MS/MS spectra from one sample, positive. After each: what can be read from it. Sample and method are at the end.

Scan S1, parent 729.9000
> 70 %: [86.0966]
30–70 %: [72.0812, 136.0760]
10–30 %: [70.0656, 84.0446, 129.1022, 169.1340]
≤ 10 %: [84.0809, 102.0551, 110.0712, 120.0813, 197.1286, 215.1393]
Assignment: Low-mass fragments fit 169.1340 C9H17N2O+, 136.0760 C8H10NO+, 129.1022 C6H13N2O+, 110.0712 C5H8N3+, 102.0551 C4H8NO2+, 86.0966 C5H12N+, 84.0809 C5H10N+, 84.0446 C4H6NO+, 72.0812 C4H10N+, 70.0656 C4H8N+. Formula: undetermined. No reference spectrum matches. Elutes at 6.0 min.

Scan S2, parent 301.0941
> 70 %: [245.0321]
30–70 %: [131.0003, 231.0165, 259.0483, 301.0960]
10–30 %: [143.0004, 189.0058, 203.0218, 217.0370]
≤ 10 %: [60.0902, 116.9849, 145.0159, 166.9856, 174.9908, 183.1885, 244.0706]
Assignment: Neutral losses: C3H6 to 259.0483, C4H8 to 245.0321. Formula candidates: C12H18N2O5P+ (score 0.19, explains 88%). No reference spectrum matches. Elutes at 7.9 min.

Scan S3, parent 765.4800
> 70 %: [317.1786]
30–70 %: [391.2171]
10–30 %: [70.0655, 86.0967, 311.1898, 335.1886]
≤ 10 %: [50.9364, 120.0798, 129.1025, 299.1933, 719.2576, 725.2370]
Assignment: Low-mass fragments fit 129.1025 C6H13N2O+, 86.0967 C5H12N+, 70.0655 C4H8N+. Formula: undetermined. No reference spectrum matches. Elutes at 7.1 min.

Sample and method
Source: Mus musculus
Mass spectrometer: Q Exactive
Material: ileum
Method: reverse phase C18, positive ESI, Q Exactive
Extract: methanol-water (1:1)
Data set: ABX 3D Mouse Plates 1-16
